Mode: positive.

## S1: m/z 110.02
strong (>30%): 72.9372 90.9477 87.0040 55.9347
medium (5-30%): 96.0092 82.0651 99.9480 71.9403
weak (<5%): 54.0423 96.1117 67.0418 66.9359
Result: Likely inorganic or metal-containing ion. Elutes at 19.6 min.

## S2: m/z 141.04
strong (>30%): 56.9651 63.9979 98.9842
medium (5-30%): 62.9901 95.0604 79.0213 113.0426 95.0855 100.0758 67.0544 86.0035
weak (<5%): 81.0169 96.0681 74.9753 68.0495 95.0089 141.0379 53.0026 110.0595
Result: Not annotated. Elutes at 19.6 min.

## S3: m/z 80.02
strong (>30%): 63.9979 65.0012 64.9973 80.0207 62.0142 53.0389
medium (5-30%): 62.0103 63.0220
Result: No annotation. Elutes at 19.7 min.

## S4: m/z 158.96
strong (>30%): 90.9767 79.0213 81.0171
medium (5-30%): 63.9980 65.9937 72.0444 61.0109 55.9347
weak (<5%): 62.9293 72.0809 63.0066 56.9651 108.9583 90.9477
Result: Likely inorganic or metal-containing ion. A better scan would help confirm this. Elutes at 19.7 min.

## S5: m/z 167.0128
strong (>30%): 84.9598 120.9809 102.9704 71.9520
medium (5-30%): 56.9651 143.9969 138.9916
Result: Probably not a sample metabolite as such: calcium adduct ion, CaC5H7N2O2+. Elutes at 19.7 min.

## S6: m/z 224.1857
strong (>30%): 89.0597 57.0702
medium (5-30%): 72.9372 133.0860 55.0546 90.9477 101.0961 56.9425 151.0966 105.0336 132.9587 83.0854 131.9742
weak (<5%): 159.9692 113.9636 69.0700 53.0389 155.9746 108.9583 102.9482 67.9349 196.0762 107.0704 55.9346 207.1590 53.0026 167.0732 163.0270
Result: By mass alone: 151.0966 C6H15O4+. Elutes at 19.7 min.

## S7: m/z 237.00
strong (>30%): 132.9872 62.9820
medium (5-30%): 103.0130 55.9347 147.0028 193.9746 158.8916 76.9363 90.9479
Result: Likely inorganic or metal-containing ion. Elutes at 19.8 min.

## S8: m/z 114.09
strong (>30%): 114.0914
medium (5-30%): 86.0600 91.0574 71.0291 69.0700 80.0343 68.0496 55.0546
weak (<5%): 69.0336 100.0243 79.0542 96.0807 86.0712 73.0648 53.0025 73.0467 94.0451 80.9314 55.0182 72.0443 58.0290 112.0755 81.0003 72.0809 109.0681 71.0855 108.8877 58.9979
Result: By mass alone: 96.0807 C6H10N+, 86.0712 C3H8N3+, 86.0600 C4H8NO+, 73.0648 C4H9O+, 69.0700 C5H9+, 69.0336 C4H5O+, 68.0496 C4H6N+, 55.0546 C4H7+. Elutes at 19.8 min.

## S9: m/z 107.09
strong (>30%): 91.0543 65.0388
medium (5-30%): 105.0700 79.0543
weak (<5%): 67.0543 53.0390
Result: Unknown. Elutes at 19.8 min.

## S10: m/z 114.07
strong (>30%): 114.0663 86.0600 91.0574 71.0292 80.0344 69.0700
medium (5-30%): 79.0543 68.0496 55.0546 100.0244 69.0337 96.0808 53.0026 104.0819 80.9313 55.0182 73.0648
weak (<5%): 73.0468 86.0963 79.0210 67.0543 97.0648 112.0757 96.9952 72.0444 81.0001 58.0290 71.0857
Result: No annotation. Elutes at 19.9 min.

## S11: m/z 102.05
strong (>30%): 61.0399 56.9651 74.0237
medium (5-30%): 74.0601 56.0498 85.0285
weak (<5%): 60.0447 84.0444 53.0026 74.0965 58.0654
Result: No confident match or formula. Elutes at 19.9 min.

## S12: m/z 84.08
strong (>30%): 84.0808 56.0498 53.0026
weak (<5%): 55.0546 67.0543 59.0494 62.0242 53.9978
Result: By mass alone: 56.0498 C3H6N+, 55.0546 C4H7+. Elutes at 19.9 min.

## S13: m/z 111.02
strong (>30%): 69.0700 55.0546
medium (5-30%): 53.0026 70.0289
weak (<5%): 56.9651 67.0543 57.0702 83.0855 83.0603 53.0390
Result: Unassigned. Elutes at 19.9 min.

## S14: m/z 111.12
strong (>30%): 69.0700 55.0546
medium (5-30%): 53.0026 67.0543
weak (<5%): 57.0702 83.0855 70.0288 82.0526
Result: Unassigned. Elutes at 20.0 min.

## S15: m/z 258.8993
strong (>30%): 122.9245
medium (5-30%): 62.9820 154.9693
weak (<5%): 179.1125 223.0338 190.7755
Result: Likely inorganic or metal-containing ion. Elutes at 20.0 min.

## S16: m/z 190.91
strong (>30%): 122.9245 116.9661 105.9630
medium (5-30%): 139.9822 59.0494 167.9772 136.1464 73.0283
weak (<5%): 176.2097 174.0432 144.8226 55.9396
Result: Likely inorganic or metal-containing ion. Elutes at 20.1 min.

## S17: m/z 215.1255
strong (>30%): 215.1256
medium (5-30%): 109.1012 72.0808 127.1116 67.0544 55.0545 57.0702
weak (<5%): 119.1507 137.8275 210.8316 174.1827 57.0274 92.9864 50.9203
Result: By mass alone: 72.0808 C4H10N+, 57.0702 C4H9+. Elutes at 20.1 min.

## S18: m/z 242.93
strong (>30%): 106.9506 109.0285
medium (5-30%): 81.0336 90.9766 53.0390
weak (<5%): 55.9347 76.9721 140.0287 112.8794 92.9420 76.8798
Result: No confident match or formula. Elutes at 20.1 min.

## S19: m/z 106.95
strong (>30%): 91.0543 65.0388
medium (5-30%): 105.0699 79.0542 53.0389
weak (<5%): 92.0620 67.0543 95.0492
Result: Unassigned. Elutes at 20.1 min.

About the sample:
Instrument: Q Exactive
Run type: standard
Method: MS/MS fragmentation, positive mode
Material: metabolite standard mixture 3 (sugars, organic acids, phosphates, nucleotides)
Title: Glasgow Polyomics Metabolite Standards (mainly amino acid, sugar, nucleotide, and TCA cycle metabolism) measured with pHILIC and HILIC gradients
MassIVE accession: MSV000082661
